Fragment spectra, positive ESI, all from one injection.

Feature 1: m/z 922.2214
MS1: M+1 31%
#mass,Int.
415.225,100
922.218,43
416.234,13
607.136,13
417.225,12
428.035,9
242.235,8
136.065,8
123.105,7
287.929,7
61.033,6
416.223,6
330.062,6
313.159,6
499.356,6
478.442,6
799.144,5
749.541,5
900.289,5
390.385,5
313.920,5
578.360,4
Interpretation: Likely formula C30H50N7O18P3S ([M+H]+, ion C30H51N7O18P3S+). Eluted at 7.2 min. Energy setting: 15.
Ranked candidates for C30H50N7O18P3S [M+H]+: 7-methyl-3-oxooctanoyl-CoA, CC(C)CCCC(=O)CC(=O)SCCNC(=O)CCNC(=O)C(O)C(C)(C)COP(=O)(O)OP(=O)(O)OCC1OC(n2cnc3c(N)ncnc32)C(O)C1OP(=O)(O)O: 0.18; CC(C)(COP(=O)(O)OP(=O)(O)OCC1OC(n2cnc3c(N)ncnc32)C(O)C1OP(=O)(O)O)C(O)C(=O)NCCC(=O)NCCSC(=O)CC(O)C1CCCCC1: 0.06; CC(C)CCC(=O)C(C)C(=O)SCCNC(=O)CCNC(=O)C(O)C(C)(C)COP(=O)(O)OP(=O)(O)OCC1OC(n2cnc3c(N)ncnc32)C(O)C1OP(=O)(O)O: 0.06; CCCCC(C)C(=O)CC(=O)SCCNC(=O)CCNC(=O)C(O)C(C)(C)COP(=O)(O)OP(=O)(O)OCC1OC(n2cnc3c(N)ncnc32)C(O)C1OP(=O)(O)O: 0.06; CCCC(O)CCC=CC(=O)SCCNC(=O)CCNC(=O)C(O)C(C)(C)COP(=O)(O)OP(=O)(O)OCC1OC(n2cnc3c(N)ncnc32)C(O)C1OP(=O)(O)O: 0.05; none of these: 0.59
Peak formulas, by exact mass: m/z 242.235 C12H28N5+; m/z 390.385 C25H48N3+; m/z 578.360 C28H49N7O4P+; m/z 922.218 precursor

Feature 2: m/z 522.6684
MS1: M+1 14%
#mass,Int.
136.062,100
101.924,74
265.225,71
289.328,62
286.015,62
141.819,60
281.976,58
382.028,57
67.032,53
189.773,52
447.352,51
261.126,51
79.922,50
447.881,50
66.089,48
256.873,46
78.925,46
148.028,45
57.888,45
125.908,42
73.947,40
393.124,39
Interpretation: Likely multiply charged ion. This ion alone may not settle the call. Eluted at 9.0 min. Energy setting: 15.

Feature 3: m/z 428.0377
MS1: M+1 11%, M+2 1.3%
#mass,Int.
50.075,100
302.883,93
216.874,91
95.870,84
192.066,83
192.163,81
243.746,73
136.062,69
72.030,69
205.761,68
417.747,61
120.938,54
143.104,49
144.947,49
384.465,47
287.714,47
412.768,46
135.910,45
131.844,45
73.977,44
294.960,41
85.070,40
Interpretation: Composition C10H16N5O10P2+; not identified further. This scan alone may not settle the call. Much of the strong signal is not assigned to this ion. Eluted at 9.2 min. Energy setting: 15.

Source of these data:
Acquired on: Waters SYNAPT G2-S
